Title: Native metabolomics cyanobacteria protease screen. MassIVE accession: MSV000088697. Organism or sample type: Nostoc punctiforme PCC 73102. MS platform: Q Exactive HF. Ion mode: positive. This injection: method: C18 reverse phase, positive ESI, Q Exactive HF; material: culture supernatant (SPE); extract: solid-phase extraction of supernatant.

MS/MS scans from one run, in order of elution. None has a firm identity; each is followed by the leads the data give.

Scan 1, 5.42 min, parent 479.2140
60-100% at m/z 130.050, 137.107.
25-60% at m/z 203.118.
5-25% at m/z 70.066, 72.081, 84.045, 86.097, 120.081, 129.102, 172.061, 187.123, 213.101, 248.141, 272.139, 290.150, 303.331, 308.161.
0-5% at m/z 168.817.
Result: By mass alone: 172.061 C7H10NO4+, 137.107 C8H13N2+, 130.050 C5H8NO3+, 129.102 C6H13N2O+, 120.081 C8H10N+, 86.097 C5H12N+, 84.045 C4H6NO+, 72.081 C4H10N+, 70.066 C4H8N+. Formula candidates: C22H31N4O8+ 0.11.

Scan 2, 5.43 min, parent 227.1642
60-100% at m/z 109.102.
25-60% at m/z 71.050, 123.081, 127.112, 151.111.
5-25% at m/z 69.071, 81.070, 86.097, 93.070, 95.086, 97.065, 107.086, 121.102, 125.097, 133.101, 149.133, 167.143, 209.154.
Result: Losses from the precursor: H2O to 209.154, C2H4O2 to 167.143. By mass alone: 149.133 C11H17+, 127.112 C8H15O+, 125.097 C8H13O+, 123.081 C8H11O+, 121.102 C9H13+, 109.102 C8H13+, 107.086 C8H11+, 97.065 C6H9O+, 95.086 C7H11+, 93.070 C7H9+, 81.070 C6H9+.

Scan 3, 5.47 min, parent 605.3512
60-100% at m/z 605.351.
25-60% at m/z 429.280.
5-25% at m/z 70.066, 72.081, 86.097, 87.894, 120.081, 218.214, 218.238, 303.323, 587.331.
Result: By mass alone: 120.081 C8H10N+, 86.097 C5H12N+, 72.081 C4H10N+.

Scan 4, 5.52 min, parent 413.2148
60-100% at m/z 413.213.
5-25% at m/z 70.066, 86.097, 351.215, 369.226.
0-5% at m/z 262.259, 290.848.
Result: Losses from the precursor: CO2 to 369.226. By mass alone: 86.097 C5H12N+, 70.066 C4H8N+.

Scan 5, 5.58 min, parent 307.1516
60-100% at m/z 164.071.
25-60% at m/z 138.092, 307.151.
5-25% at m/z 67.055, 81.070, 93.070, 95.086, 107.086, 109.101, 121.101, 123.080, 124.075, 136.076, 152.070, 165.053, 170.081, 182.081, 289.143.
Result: Ion formula probably C15H24NaO5+. This spectrum alone may not be enough to confirm it. Some main peaks are unassigned, so the spectrum may be mixed.

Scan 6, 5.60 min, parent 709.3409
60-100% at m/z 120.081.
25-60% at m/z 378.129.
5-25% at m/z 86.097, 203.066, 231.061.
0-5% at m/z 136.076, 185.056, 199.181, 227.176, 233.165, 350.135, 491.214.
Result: By mass alone: 120.081 C8H10N+, 86.097 C5H12N+.

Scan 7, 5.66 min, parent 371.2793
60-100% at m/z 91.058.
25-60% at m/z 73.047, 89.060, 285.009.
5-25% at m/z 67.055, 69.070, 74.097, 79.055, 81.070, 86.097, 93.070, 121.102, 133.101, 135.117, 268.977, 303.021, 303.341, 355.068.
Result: By mass alone: 135.117 C10H15+, 121.102 C9H13+, 93.070 C7H9+, 89.060 C4H9O2+, 86.097 C5H12N+, 81.070 C6H9+, 79.055 C6H7+, 74.097 C4H12N+, 69.070 C5H9+.

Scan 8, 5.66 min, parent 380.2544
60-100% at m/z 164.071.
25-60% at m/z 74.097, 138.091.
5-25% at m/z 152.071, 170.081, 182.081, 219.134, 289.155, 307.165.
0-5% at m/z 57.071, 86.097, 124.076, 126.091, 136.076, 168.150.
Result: Ion formula probably C20H34N3O4+. Confidence 0.52.
Fragment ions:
219.134 C9H19N2O4+
182.081 C9H12NO3+
170.081 C8H12NO3+
164.071 C9H10NO2+
152.071 C8H10NO2+
138.091 C8H12NO+
136.076 C8H10NO+
124.076 C7H10NO+
74.097 C4H12N+
Possible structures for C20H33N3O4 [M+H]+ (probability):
Celiprolol, CCN(CC)C(=O)Nc1ccc(OCC(O)CNC(C)(C)C)c(C(C)=O)c1 (22%)
other (78%)
